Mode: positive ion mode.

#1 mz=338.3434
79.0553 39 C6H7+, 81.0697 101 C6H9+, 83.0849 187 C6H11+, 85.0622 43, 85.0984 41, 86.0616 31, 95.0868 38 C7H11+, 97.1009 130 C7H13+, 100.0750 73, 107.0856 34 C8H11+, 109.1009 71 C8H13+, 111.1165 129 C8H15+, 114.0908 71 C6H12NO+, 121.1009 48 C9H13+, 123.1170 71 C9H15+, 125.0947 55, 125.1317 83, 128.1076 43 C7H14NO+, 135.1163 72 C10H15+, 140.1154 31, 142.1231 85 C8H16NO+, 149.1326 82 C11H17+, 156.1399 76, 170.1538 85 C10H20NO+, 177.1644 63 C13H21+, 184.1743 41, 198.1842 46, 226.2197 53, 247.2414 58, 268.2638 33 C17H34NO+, 282.2859 33, 303.3080 159, 304.3098 32, 321.3143 355, 322.3245 48, 338.3437 1000 precursor
Result: Composition C22H44NO+; not identified further. A better scan would help confirm this. (p = 0.97). Retention time: 8.2 min.

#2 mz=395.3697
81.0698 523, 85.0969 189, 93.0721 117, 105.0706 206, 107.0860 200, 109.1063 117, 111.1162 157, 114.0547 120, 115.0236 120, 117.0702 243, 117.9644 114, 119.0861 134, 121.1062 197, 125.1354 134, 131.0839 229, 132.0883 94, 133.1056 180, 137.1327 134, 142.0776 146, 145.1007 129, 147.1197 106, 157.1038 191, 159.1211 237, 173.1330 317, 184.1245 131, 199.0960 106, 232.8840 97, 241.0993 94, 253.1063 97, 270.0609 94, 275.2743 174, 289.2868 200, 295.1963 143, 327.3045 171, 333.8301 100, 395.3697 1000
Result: Composition C29H47+; not identified further. A better scan would help confirm this. Retention time: 8.2 min.

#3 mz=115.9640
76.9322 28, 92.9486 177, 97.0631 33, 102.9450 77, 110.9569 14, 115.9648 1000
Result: Likely inorganic or metal-containing ion. (p = 0.65). Retention time: 8.2 min.

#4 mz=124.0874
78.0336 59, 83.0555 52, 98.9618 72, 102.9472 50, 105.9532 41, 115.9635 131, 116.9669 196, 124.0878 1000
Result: Composition C6H10N3+; not identified further. A better scan would help confirm this. Retention time: 8.2 min.

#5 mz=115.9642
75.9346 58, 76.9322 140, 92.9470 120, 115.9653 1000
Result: Likely inorganic or metal-containing ion. A better scan would help confirm this. (p = 0.78). Retention time: 8.2 min.

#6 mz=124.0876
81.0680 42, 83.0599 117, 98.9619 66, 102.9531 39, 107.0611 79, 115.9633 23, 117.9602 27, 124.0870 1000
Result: Composition C6H10N3+; not identified further. Retention time: 8.2 min.

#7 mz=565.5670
113.0608 47 C6H9O2+, 115.9619 69, 144.9013 60, 154.0835 38, 174.0769 88, 184.0732 48, 184.1040 47, 185.0452 37, 189.1644 52 C14H21+, 233.1105 41, 238.1131 40, 271.1524 44, 274.9691 48, 281.2944 199, 282.2410 55, 282.2793 694 C18H36NO+, 284.2877 52, 299.3059 354 C18H39N2O+, 300.3089 174, 309.3283 375 C20H41N2+, 310.3087 1000, 311.2561 44, 311.3182 137, 325.1613 43, 327.3333 148, 328.3415 74, 339.1817 38, 356.9169 47, 366.1470 47, 405.1290 41, 431.7637 51, 522.1014 60, 549.4277 38, 563.2825 58, 563.3372 69, 565.5680 471 precursor
Result: Composition C36H73N2O2+; not identified further. Class: Fatty Acyls. A better scan would help confirm this. (p = 0.97). Retention time: 8.2 min.

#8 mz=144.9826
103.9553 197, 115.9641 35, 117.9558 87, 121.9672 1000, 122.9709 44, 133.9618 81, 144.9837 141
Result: Likely inorganic or metal-containing ion. (p = 0.80). Retention time: 8.2 min.

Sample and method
Organism or sample type: Homo sapiens
Acquired on: maXis
Preparation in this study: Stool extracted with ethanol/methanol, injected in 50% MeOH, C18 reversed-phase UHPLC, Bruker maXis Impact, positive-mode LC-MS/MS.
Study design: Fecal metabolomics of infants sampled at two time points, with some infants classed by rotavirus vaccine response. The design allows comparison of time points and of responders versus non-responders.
Run details: extract: ethanol extraction; recent antibiotic use: <1 month; clinical group: rotavirus vaccine non-responder; material: stool
Data set: CMI - UVA Fecal Metabolomics 10.11.2018
